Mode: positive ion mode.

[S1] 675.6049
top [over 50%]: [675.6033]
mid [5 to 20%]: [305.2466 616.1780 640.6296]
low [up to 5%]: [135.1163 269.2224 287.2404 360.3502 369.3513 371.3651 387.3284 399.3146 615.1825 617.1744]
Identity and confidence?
Tentative composition C47H79O2+. Another ion of the same compound would help confirm this. Retention 10.8 min.

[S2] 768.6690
top [over 50%]: [768.6710 [precursor]]
high [20 to 50%]: [467.3730 [C28H51O5+] 579.5341 [C37H71O4+]]
mid [5 to 20%]: [495.4060 [C30H55O5+]]
low [up to 5%]: [88.1122 184.0712 627.5399 727.4787]
Identity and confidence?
Tentative composition C46H90NO7+. Retention 8.9 min.

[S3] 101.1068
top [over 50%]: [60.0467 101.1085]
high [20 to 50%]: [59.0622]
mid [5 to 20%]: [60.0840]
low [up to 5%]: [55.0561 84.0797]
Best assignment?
Ion C5H13N2+, likely [M+H]+ of C5H12N2; structure open. Much of the strong signal is not assigned to this ion. Retention 8.4 min.

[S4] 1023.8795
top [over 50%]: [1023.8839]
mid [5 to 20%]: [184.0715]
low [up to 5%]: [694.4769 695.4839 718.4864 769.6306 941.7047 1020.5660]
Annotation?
Tentative composition C61H120N2O7P+. A better scan would help confirm this. Retention 9.8 min.

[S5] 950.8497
top [over 50%]: [603.5331 [C39H71O4+] 629.5480 [C41H73O4+] 651.5327 [C43H71O4+] 933.7877]
high [20 to 50%]: [575.5004 [C37H67O4+] 577.5145 [C37H69O4+] 601.5181 [C39H69O4+] 653.5495 [C43H73O4+] 677.5464]
mid [5 to 20%]: [313.2518 [C22H33O+] 339.2869 [C21H39O3+] 623.4987 [C41H67O4+] 625.5143 [C41H69O4+] 649.5186]
Best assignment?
Tentative composition C62H112NO5+. Another ion of the same compound would help confirm this. Confidence 0.53. Retention 10.5 min.

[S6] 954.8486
top [over 50%]: [872.7749 [C55H102NO6+]]
mid [5 to 20%]: [633.5771 [C41H77O4+] 871.7696 [C56H103O6+]]
low [up to 5%]: [607.5630 625.5134 653.5498 937.8336]
Identity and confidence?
Tentative composition C61H112NO6+. Likely class: Glycerolipids. Confidence 0.70. Retention 10.9 min.

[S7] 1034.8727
top [over 50%]: [644.5905 1034.8713 [precursor]]
mid [5 to 20%]: [413.2675 [C26H37O4+]]
Annotation?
Tentative composition C66H116NO7+. Another ion of the same compound would help confirm this. Confidence 0.51. Retention 8.6 min.

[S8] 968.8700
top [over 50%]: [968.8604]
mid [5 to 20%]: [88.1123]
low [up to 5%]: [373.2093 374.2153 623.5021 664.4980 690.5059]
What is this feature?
Tentative composition C62H114NO6+. A better scan would help confirm this. Confidence 0.67. Retention 10.3 min.

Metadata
Species: Mus musculus
Run details: material: plasma; strain: C57BL/6; time: 16 weeks of age; treatment: high-fat diet plus streptozotocin
Title: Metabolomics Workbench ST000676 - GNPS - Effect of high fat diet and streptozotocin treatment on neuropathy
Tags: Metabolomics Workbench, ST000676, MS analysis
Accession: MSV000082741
